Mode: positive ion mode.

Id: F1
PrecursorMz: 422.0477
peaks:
- [90.9764, 3]
- [92.0492, 5, "C6H6N+"]
- [108.0440, 8, "C6H6NO+"]
- [156.0111, 20, "C6H6NO2S+"]
- [206.0144, 3]
- [207.0221, 6]
- [218.0149, 3]
- [221.0375, 3]
- [235.0170, 17, "C10H7N2O3S+"]
- [236.0246, 7]
- [249.0328, 29, "C11H9N2O3S+"]
- [251.0119, 2]
- [267.0432, 100, "C11H11N2O4S+"]
- [422.0478, 33, "C17H16N3O6S2+ (precursor)"]
Assignment: Tentative composition C17H16N3O6S2+. Retention time: 285 s.

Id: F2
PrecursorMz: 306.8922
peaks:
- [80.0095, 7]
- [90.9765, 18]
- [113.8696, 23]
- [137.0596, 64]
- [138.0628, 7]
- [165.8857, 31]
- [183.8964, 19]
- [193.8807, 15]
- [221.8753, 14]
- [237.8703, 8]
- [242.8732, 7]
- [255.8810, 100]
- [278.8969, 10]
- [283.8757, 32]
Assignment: Likely inorganic or metal-containing ion. Retention time: 286 s.

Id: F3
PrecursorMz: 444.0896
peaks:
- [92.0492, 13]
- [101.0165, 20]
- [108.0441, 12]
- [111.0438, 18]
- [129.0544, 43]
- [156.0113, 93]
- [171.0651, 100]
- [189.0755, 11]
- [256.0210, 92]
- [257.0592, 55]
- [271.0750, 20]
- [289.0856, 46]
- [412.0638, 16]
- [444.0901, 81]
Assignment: Ranked ion formulas (unconfirmed): C17H22N3O7S2+, score 0.64; C25H18NO5S+, score 0.36. The first would be C17H21N3O7S2 as [M+H]+. Under C17H22N3O7S2+: fragment formulas: 289.0856 C11H17N2O5S+, 271.0750 C11H15N2O4S+, 257.0592 C10H13N2O4S+, 256.0210 C9H10N3O2S2+, 171.0651 C8H11O4+, 156.0113 C6H6NO2S+, 129.0544 C6H9O3+, 111.0438 C6H7O2+, 108.0441 C6H6NO+, 101.0165 C3H5N2S+, 92.0492 C6H6N+. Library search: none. Retention time: 288 s.

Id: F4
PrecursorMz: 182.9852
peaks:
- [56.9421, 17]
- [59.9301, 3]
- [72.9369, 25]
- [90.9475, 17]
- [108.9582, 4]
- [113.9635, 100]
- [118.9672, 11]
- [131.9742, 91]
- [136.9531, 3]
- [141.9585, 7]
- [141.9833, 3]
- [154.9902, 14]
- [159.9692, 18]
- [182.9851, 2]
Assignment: Likely inorganic or metal-containing ion. Retention time: 288 s.

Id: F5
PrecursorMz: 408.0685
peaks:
- [92.0492, 18, "C6H6N+"]
- [101.0168, 8, "C3H5N2S+"]
- [108.0442, 21, "C6H6NO+"]
- [156.0113, 79, "C6H6NO2S+"]
- [221.0379, 21, "C10H9N2O2S+"]
- [235.0536, 50, "C11H11N2O2S+"]
- [236.8781, 10]
- [250.8936, 10]
- [252.0562, 11, "C11H12N2O3S+•"]
- [253.0642, 52, "C11H13N2O3S+"]
- [256.0205, 8, "C9H10N3O2S2+"]
- [268.9040, 13]
- [313.8127, 9]
- [408.0685, 100, "C17H18N3O5S2+ (precursor)"]
Assignment: Tentative composition C17H18N3O5S2+. Class: Benzene and substituted derivatives. Retention time: 289 s.

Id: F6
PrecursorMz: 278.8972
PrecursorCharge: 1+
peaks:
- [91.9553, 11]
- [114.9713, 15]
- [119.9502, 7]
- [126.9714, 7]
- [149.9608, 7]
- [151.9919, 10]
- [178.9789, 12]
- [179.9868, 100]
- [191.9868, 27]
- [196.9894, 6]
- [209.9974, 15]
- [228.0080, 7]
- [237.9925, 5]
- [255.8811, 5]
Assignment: Likely inorganic or metal-containing ion. Retention time: 289 s.

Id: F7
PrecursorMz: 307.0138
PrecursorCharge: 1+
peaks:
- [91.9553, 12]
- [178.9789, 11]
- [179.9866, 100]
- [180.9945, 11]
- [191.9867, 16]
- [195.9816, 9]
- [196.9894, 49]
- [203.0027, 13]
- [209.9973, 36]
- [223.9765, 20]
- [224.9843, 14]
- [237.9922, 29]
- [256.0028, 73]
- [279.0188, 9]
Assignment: Probably not a sample metabolite as such: iron adduct ion, FeC12H13NO5+. Retention time: 289 s.

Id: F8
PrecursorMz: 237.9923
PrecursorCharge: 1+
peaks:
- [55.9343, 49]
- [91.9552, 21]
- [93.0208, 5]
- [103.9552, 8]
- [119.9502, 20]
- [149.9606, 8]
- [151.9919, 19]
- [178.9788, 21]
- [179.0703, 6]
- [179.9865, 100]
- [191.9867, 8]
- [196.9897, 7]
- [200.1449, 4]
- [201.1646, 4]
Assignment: Likely inorganic or metal-containing ion. Retention time: 291 s.

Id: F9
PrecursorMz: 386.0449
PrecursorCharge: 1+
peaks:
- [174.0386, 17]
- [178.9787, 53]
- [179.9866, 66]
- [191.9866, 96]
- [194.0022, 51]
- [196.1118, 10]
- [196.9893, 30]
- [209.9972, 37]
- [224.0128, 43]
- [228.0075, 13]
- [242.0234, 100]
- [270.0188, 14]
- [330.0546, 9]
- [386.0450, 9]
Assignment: No confident formula. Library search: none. Retention time: 291 s.

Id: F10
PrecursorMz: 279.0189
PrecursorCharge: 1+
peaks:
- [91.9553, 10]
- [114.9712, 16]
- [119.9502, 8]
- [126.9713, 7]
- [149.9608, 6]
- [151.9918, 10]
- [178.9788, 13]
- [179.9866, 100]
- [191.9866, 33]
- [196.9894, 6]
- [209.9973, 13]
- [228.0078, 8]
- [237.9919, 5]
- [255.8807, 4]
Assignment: Likely inorganic or metal-containing ion. Retention time: 291 s.

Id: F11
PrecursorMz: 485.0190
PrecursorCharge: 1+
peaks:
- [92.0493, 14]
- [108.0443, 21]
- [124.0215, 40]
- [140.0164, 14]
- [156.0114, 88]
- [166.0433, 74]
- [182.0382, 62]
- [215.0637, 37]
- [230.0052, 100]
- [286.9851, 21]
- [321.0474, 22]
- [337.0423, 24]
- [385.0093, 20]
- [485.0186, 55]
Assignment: Low-mass fragments fit 108.0443 C6H6NO+, 92.0493 C6H6N+. No confident formula. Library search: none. Retention time: 291 s.

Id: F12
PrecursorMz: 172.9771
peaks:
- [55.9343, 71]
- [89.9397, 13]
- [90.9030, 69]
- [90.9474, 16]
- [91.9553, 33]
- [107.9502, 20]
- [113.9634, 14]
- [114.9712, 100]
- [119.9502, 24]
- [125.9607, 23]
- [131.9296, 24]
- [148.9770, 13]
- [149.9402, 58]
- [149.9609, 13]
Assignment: Likely inorganic or metal-containing ion. Retention time: 292 s.

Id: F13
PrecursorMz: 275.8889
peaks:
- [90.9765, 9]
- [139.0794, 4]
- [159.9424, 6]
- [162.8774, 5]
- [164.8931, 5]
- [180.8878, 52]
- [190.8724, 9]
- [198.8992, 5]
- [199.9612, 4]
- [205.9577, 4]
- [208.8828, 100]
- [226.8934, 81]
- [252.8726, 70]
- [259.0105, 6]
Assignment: Likely inorganic or metal-containing ion. Retention time: 297 s.

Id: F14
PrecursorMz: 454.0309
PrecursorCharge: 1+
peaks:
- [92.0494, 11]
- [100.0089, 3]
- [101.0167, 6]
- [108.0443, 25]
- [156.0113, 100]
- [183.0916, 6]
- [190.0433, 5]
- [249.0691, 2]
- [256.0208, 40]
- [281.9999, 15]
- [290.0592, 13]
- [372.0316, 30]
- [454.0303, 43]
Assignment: Likely inorganic or metal-containing ion. A better scan would help confirm this. Retention time: 299 s.

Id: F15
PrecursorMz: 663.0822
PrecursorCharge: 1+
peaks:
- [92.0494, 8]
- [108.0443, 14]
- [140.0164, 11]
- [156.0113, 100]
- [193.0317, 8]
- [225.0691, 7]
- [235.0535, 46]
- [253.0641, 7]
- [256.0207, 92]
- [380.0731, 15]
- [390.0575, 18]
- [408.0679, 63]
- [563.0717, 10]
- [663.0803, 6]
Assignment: Low-mass fragments fit 108.0443 C6H6NO+, 92.0494 C6H6N+. No confident formula. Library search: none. Retention time: 300 s.

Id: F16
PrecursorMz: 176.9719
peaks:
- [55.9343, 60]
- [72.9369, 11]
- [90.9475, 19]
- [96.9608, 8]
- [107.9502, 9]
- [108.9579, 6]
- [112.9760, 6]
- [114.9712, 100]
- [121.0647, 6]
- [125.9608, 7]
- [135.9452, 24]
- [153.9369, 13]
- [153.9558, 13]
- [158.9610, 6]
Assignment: Likely inorganic or metal-containing ion. Retention time: 301 s.

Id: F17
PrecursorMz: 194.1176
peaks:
- [58.0650, 25, "C3H8N+"]
- [67.9459, 4]
- [82.9330, 3]
- [105.0333, 13, "C7H5O+"]
- [107.0489, 14, "C7H7O+"]
- [118.9540, 2]
- [119.9620, 3]
- [135.0439, 100, "C8H7O2+"]
- [142.9780, 17]
- [147.9570, 4]
- [165.9942, 2]
- [170.9730, 12]
- [176.0705, 3]
- [194.1175, 74, "C11H16NO2+ (precursor)"]
Assignment: Likely formula C11H16NO2 ([M]+, ion C11H16NO2+). Retention time: 303 s.
Possible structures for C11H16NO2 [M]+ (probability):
(4-carboxyphenyl)methyl-trimethylazanium, C[N+](C)(C)Cc1ccc(C(=O)O)cc1, p=0.55
(3-carboxyphenyl)methyl-trimethylazanium, C[N+](C)(C)Cc1cccc(C(=O)O)c1, p=0.06
not listed, p=0.39

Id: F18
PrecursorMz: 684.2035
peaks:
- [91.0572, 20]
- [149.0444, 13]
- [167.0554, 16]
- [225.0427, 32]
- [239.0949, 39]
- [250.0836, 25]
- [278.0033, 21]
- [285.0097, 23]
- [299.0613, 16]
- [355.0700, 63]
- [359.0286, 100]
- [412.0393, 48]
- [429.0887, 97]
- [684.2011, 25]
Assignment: Likely siloxane background ion. Retention time: 304 s.

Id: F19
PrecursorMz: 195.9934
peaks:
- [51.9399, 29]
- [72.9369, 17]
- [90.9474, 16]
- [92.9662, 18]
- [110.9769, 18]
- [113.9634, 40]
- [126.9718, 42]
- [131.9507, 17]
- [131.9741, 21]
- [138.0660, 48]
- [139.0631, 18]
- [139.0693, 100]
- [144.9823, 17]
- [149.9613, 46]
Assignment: Likely inorganic or metal-containing ion. Retention time: 306 s.

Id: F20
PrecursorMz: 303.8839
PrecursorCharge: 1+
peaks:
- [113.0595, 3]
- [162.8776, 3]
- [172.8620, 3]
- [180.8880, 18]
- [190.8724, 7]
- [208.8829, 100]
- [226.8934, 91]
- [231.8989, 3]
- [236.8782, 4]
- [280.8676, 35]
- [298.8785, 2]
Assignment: Likely inorganic or metal-containing ion. Retention time: 307 s.

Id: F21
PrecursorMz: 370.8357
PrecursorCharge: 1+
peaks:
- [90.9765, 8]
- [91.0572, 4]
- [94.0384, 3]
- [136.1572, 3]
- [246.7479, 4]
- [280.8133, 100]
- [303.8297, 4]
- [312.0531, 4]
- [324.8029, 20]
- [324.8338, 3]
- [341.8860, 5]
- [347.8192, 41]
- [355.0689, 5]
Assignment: Likely inorganic or metal-containing ion. Retention time: 308 s.

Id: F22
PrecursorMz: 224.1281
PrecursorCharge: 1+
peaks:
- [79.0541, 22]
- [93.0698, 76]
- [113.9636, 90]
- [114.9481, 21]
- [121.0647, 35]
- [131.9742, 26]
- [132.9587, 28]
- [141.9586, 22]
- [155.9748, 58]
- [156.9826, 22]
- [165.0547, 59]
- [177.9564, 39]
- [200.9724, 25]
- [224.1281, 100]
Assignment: Tentative composition C12H18NO3+. Much of the strong signal is not assigned to this ion. Retention time: 308 s.

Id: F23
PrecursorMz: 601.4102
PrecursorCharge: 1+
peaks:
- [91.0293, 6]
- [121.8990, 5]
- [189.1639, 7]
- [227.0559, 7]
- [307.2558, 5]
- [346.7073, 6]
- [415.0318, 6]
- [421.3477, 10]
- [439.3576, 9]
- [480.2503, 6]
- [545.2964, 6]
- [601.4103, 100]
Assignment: Tentative composition C36H57O7+. A better scan would help confirm this. Retention time: 309 s.

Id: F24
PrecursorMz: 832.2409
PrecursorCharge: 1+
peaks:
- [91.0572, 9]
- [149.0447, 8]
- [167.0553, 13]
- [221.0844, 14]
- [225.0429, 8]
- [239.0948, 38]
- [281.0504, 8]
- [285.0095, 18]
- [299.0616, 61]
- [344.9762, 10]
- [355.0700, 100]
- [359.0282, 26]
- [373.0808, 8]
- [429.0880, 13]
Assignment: Likely siloxane background ion. Retention time: 311 s.

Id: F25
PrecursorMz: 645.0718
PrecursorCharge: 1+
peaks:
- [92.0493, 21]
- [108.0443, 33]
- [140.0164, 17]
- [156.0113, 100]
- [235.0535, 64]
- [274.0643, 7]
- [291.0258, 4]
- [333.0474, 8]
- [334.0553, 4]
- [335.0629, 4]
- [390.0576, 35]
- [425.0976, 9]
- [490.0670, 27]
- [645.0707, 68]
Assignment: Low-mass fragments fit 108.0443 C6H6NO+, 92.0493 C6H6N+. No confident formula. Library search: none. Retention time: 313 s.

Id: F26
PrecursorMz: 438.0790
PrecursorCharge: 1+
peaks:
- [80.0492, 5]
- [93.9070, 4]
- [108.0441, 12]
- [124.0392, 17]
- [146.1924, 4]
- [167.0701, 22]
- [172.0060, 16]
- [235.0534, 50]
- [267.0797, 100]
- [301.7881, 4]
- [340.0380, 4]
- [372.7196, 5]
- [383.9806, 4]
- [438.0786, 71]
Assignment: Ranked ion formulas (unconfirmed): C18H20N3O6S2+, score 0.70; C26H16NO4S+, score 0.12. The first would be C18H19N3O6S2 as [M+H]+. Under C18H20N3O6S2+: main product ions: 267.0797 C12H15N2O3S+, 235.0534 C11H11N2O2S+, 172.0060 C6H6NO3S+, 167.0701 C9H11O3+, 124.0392 C6H6NO2+, 108.0441 C6H6NO+, 80.0492 C5H6N+. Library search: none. Retention time: 315 s.

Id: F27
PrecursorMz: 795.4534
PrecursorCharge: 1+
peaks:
- [118.0829, 3]
- [149.1320, 4, "C11H17+"]
- [184.9711, 4]
- [216.2144, 4]
- [219.8754, 4]
- [285.8539, 3]
- [309.7597, 4]
- [421.3472, 14]
- [439.3585, 5]
- [592.3370, 4]
- [601.4099, 100, "C36H57O7+"]
- [750.2686, 5]
- [795.4525, 8, "C42H67O14+ (precursor)"]
Assignment: Likely formula C42H66O14 ([M+H]+, ion C42H67O14+). Retention time: 319 s.

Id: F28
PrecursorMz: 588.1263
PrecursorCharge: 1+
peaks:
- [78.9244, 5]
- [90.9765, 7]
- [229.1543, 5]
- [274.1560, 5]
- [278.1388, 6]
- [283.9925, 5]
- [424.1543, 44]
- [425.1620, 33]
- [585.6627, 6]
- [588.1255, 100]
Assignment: Ranked ion formulas (unconfirmed): C30H26N3O6S2+, score 0.10. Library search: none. Retention time: 320 s.

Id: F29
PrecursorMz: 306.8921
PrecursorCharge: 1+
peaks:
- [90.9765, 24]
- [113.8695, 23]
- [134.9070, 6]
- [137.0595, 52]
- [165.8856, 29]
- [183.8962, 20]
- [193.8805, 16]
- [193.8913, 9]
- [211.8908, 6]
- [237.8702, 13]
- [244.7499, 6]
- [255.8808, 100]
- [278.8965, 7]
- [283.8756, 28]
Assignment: Likely inorganic or metal-containing ion. Retention time: 321 s.

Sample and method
Instrument: Orbitrap Fusion Lumos
Sample metadata: run type: pooled QC; method: positive mode, MS2, Orbitrap Fusion Lumos
Dataset: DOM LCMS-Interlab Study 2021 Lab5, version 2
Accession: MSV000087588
